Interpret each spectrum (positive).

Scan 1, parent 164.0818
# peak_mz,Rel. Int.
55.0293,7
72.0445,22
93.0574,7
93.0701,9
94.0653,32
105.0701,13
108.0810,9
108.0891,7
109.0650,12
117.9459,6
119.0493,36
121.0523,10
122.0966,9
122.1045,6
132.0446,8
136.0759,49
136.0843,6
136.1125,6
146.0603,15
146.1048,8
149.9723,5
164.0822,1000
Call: Ion C8H10N3O+, likely [M+H]+ of C8H9N3O; structure open. tR 14.6 min.

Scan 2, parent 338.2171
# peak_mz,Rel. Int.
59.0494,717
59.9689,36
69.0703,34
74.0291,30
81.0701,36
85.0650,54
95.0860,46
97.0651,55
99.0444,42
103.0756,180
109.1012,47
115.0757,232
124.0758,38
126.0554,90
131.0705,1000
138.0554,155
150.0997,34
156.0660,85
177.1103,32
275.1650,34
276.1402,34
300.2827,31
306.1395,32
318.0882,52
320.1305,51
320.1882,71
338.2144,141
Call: Tentative composition C15H32NO7+. (p = 0.75). tR 14.6 min.
Peak assignments: m/z 338.2144 C15H32NO7+ (precursor); m/z 156.0660 C7H10NO3+ (loss of C8H22O4); m/z 131.0705 C6H11O3+; m/z 115.0757 C6H11O2+; m/z 109.1012 C8H13+; m/z 103.0756 C5H11O2+; m/z 99.0444 C5H7O2+; m/z 97.0651 C6H9O+; m/z 95.0860 C7H11+; m/z 85.0650 C5H9O+; m/z 59.0494 C3H7O+

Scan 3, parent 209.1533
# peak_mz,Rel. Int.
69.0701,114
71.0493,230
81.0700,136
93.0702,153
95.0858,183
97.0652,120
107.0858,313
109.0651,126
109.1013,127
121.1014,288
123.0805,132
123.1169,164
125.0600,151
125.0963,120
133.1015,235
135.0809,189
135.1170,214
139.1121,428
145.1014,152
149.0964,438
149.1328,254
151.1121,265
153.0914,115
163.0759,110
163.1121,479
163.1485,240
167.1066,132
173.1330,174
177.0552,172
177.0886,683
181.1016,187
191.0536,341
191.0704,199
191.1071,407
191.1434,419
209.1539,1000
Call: Ion C13H21O2+, likely [M+H]+ of C13H20O2; structure open. (p = 0.74). tR 14.6 min.
Peak assignments: m/z 209.1539 C13H21O2+ (precursor); m/z 191.1434 C13H19O+ (loss of H2O); m/z 173.1330 C13H17+ (loss of 2 H2O); m/z 167.1066 C10H15O2+ (loss of C3H6); m/z 163.1485 C12H19+ (loss of CH2O2); m/z 163.1121 C11H15O+ (loss of C2H6O); m/z 153.0914 C9H13O2+ (loss of C4H8); m/z 151.1121 C10H15O+ (loss of C3H6O); m/z 149.1328 C11H17+ (loss of C2H4O2); m/z 149.0964 C10H13O+ (loss of C3H8O); m/z 145.1014 C11H13+ (loss of C2H8O2); m/z 139.1121 C9H15O+ (loss of C4H6O); m/z 135.1170 C10H15+ (loss of C3H6O2); m/z 135.0809 C9H11O+ (loss of C4H10O); m/z 133.1015 C10H13+ (loss of C3H8O2); m/z 125.0963 C8H13O+ (loss of C5H8O); m/z 125.0600 C7H9O2+ (loss of C6H12); m/z 123.1169 C9H15+ (loss of C4H6O2); m/z 123.0805 C8H11O+ (loss of C5H10O); m/z 121.1014 C9H13+ (loss of C4H8O2); m/z 109.1013 C8H13+ (loss of C5H8O2); m/z 109.0651 C7H9O+ (loss of C6H12O); m/z 107.0858 C8H11+ (loss of C5H10O2); m/z 97.0652 C6H9O+ (loss of C7H12O); m/z 95.0858 C7H11+ (loss of C6H10O2); m/z 93.0702 C7H9+ (loss of C6H12O2); m/z 81.0700 C6H9+ (loss of C7H12O2); m/z 71.0493 C4H7O+ (loss of C9H14O); m/z 69.0701 C5H9+ (loss of C8H12O2)

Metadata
Mass spectrometer: Q Exactive HF
Study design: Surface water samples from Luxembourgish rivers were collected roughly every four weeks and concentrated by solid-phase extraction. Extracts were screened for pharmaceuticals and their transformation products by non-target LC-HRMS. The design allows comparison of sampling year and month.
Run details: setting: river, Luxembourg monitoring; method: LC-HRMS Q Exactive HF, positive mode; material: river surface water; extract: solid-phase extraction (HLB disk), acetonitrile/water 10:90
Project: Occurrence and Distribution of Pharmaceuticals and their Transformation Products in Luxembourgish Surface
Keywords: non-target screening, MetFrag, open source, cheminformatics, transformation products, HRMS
